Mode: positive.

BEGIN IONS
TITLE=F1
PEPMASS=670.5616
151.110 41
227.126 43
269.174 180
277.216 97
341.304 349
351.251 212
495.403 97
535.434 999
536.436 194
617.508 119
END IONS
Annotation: Composition C39H76NO7+; not identified further. A better scan would help confirm this. Some main peaks are unassigned, so the spectrum may be mixed. RT 17.2 min.

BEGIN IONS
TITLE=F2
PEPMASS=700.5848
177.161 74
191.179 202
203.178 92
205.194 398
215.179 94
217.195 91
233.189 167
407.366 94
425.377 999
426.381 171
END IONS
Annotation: Likely formula C44H74O5 ([M+NH4]+, ion C44H78NO5+). RT 17.2 min.
Peak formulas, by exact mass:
  m/z 191.179 C14H23+
  m/z 203.178 C15H23+
  m/z 205.194 C15H25+
  m/z 215.179 C16H23+
  m/z 217.195 C16H25+
  m/z 233.189 C16H25O+
  m/z 407.366 C30H47+
  m/z 425.377 C30H49O+

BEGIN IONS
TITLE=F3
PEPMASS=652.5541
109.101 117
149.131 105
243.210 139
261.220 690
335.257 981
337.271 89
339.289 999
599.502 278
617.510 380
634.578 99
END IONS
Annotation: Ion formula probably C39H74NO6+. RT 17.2 min.
Peak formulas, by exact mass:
  m/z 109.101 C8H13+
  m/z 149.131 C11H17+
  m/z 243.210 C18H27+
  m/z 261.220 C18H29O+
  m/z 335.257 C21H35O3+
  m/z 337.271 C21H37O3+
  m/z 339.289 C21H39O3+
  m/z 599.502 C39H67O4+ (loss of 2 H2O + NH3)
  m/z 617.510 C39H69O5+ (loss of H2O + NH3)

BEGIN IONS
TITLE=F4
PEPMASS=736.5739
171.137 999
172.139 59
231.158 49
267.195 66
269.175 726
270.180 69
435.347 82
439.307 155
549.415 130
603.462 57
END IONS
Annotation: Ion formula probably C43H78NO8+. RT 17.2 min.
Peak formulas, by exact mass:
  m/z 171.137 C10H19O2+
  m/z 231.158 C12H23O4+
  m/z 267.195 C16H27O3+
  m/z 269.175 C15H25O4+
  m/z 435.347 C27H47O4+
  m/z 549.415 C33H57O6+
  m/z 603.462 C37H63O6+

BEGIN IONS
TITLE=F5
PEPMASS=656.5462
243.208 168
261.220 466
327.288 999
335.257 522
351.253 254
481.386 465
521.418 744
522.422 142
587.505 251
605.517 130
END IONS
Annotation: Ion formula probably C38H74NO7+. RT 17.2 min.
Peak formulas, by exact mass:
  m/z 261.220 C18H29O+
  m/z 327.288 C20H39O3+
  m/z 335.257 C21H35O3+
  m/z 351.253 C21H35O4+
  m/z 481.386 C29H53O5+

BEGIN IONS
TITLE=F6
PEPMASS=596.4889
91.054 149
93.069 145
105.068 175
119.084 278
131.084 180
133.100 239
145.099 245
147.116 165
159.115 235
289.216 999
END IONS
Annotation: Likely formula C35H62O6 ([M+NH4]+, ion C35H66NO6+). RT 17.3 min.
Peak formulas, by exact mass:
  m/z 91.054 C7H7+
  m/z 93.069 C7H9+
  m/z 119.084 C9H11+
  m/z 131.084 C10H11+
  m/z 147.116 C11H15+
  m/z 289.216 C19H29O2+

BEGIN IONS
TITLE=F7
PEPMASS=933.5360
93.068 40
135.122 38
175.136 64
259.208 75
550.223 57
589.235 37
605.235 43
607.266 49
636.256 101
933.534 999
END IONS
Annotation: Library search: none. No formula scored well. RT 17.3 min.

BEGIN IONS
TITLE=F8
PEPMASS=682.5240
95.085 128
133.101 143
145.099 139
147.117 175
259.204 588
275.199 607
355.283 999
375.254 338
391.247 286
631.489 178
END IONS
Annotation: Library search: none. No formula scored well. By mass alone: 147.117 C11H15+, 95.085 C7H11+. RT 17.3 min.

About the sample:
Species: Euphorbia segetalis
Acquired on: Maxis II q-TOF
Study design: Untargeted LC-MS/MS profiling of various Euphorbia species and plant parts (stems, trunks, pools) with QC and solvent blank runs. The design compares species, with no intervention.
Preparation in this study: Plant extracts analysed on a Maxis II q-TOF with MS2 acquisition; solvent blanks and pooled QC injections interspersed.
Study: Various plant parts
